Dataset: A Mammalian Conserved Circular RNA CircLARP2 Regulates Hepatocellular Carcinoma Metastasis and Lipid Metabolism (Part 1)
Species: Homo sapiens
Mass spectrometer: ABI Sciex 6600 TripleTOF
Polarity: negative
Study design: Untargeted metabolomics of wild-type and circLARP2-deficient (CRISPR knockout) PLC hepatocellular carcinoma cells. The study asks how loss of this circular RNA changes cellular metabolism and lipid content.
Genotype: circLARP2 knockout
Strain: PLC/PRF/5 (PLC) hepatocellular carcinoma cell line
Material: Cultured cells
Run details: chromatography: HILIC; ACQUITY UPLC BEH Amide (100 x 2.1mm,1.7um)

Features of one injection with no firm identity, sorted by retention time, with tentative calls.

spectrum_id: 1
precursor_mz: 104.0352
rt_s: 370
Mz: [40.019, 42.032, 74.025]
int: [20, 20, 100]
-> Likely formula C3H7NO3 ([M-H]-, ion C3H6NO3-).
Structure candidates for C3H7NO3 [M-H]-, most likely first: SERINE, NC(CO)C(=O)O, p=16% | not listed, p=84%
Peaks: m/z 40.019 C2H2N- (CH2O2 + H2O lost) | m/z 74.025 C2H4NO2- (CH2O lost)

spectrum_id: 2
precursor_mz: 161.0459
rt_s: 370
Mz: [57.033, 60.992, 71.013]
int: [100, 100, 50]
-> Best ion formula, uncertain: C6H9O5-.

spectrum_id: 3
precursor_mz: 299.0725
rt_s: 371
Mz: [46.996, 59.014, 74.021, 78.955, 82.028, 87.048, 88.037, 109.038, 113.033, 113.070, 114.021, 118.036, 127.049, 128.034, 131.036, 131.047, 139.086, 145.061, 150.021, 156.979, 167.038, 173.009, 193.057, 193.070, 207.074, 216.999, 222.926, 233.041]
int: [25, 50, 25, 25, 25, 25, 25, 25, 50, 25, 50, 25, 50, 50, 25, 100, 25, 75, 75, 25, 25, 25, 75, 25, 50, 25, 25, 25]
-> Low-mass fragments fit 59.014 C2H3O2-. Formula: undetermined. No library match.

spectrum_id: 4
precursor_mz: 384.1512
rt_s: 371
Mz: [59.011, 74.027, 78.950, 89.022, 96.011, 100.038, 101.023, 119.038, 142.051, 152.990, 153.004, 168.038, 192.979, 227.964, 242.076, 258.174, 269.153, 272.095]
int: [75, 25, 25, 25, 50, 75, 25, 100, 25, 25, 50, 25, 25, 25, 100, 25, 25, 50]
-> Best ion formula, uncertain: C14H26NO11-. Some main peaks are unassigned, so the spectrum may be mixed.

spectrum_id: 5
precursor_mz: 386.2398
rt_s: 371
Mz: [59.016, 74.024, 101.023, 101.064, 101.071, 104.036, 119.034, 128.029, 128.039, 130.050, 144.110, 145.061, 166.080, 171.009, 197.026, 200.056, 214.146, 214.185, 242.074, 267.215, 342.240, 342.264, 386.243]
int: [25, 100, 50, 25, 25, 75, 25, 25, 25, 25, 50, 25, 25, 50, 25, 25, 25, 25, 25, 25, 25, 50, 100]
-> Low-mass fragments fit 145.061 C5H9N2O3-, 130.050 C5H8NO3-, 101.071 C4H9N2O-, 74.024 C2H4NO2-. Often a marker: 74.024 (glycinate); isomers are possible. Formula: undetermined. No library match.

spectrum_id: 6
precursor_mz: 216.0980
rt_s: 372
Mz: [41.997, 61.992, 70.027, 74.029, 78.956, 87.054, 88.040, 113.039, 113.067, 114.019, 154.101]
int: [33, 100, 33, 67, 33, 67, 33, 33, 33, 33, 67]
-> Ion formula C8H14N3O4-; adduct and structure open. This scan alone may not settle the call. Some main peaks are unassigned, so the spectrum may be mixed.

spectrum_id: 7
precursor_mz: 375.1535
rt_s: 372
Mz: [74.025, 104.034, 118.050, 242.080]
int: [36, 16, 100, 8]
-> Low-mass fragments fit 118.050 C4H8NO3-, 74.025 C2H4NO2-. Often a marker: 74.025 (glycinate); isomers are possible. Formula: undetermined. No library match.

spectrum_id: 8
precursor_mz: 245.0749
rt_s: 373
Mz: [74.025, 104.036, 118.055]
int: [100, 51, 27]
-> Best ion formula, uncertain: C7H12F3N2O4-. Another ion of the same compound would help confirm this.
Peaks: m/z 74.025 C2H4NO2- (C5H8F3NO2 lost)

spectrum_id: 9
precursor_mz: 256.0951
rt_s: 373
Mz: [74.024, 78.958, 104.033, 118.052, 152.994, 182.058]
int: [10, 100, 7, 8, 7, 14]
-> Ion formula C8H19NO6P-; adduct and structure open.

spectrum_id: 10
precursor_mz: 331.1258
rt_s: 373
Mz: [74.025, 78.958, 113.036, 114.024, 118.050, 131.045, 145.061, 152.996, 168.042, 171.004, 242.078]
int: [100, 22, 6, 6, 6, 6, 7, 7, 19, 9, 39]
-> Low-mass fragments fit 145.061 C5H9N2O3-, 118.050 C4H8NO3-, 74.025 C2H4NO2-. Often a marker: 74.025 (glycinate); isomers are possible. Candidate ion formulas, none certain: C10H24N2O8P- 0.10. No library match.

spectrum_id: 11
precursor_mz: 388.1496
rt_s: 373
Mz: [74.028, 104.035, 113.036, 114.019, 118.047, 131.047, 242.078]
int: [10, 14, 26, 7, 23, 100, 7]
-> Low-mass fragments fit 114.019 C4H4NO3-, 104.035 C3H6NO3-. Formula: undetermined. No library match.

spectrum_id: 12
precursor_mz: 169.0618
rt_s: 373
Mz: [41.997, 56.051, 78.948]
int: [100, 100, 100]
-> Best ion formula, uncertain: C7H9N2O3-. Some main peaks are unassigned, so the spectrum may be mixed.

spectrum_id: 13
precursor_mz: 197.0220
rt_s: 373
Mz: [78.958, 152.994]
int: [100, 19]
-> Ion formula C6H10ClO5-; adduct and structure open. Another ion of the same compound would help confirm this. Some main peaks are unassigned, so the spectrum may be mixed.

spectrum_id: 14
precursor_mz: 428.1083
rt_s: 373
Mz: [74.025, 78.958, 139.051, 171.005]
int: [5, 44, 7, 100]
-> Low-mass fragments fit 139.051 C6H7N2O2-, 74.025 C2H4NO2-. Formula: undetermined. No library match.

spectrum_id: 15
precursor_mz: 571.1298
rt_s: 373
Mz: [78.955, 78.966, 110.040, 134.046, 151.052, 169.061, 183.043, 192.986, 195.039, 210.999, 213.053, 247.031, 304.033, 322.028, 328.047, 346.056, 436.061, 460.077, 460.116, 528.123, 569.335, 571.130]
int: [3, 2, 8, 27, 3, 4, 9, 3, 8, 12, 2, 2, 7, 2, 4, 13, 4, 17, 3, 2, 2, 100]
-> Likely formula C19H25N8O11P ([M-H]-, ion C19H24N8O11P-).
Structure candidates for C19H25N8O11P [M-H]-, most likely first: CpA, Nc1ccn(C2OC(CO)C(OP(=O)(O)OCC3OC(n4cnc5c(N)ncnc54)C(O)C3O)C2O)c(=O)n1, p=12% | Nc1ccn(C2OC(COP(=O)(O)OC3C(CO)OC(n4cnc5c(N)ncnc54)C3O)C(O)C2O)c(=O)n1, p=8% | Nc1ccn(C2OC(CO)C(O)C2OP(=O)(O)OCC2OC(n3cnc4c(N)ncnc43)C(O)C2O)c(=O)n1, p=8% | not listed, p=72%
Peaks: m/z 460.116 C18H19N7O6P- (CH5NO5 lost) | m/z 528.123 C18H23N7O10P- (HNCO lost) | m/z 571.130 C19H24N8O11P- precursor

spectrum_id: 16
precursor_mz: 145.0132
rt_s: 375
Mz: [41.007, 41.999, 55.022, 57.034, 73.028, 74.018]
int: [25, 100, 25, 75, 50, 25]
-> Likely formula C5H6O5 ([M-H]-, ion C5H5O5-). Some main peaks are unassigned, so the spectrum may be mixed.

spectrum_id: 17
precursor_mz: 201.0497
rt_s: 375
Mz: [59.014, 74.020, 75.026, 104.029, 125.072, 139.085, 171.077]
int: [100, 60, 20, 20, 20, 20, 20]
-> Low-mass fragments fit 59.014 C2H3O2-. Formula: undetermined. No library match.

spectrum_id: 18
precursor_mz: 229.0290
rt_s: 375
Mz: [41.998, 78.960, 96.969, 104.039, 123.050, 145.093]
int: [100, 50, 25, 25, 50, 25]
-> Best ion formula, uncertain: C8H9N2O4S-. Another ion of the same compound would help confirm this. Some main peaks are unassigned, so the spectrum may be mixed.

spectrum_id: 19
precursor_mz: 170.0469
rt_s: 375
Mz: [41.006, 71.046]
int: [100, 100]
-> Ion formula C7H8NO4-; adduct and structure open. Possibly formed in the source. Some main peaks are unassigned, so the spectrum may be mixed.
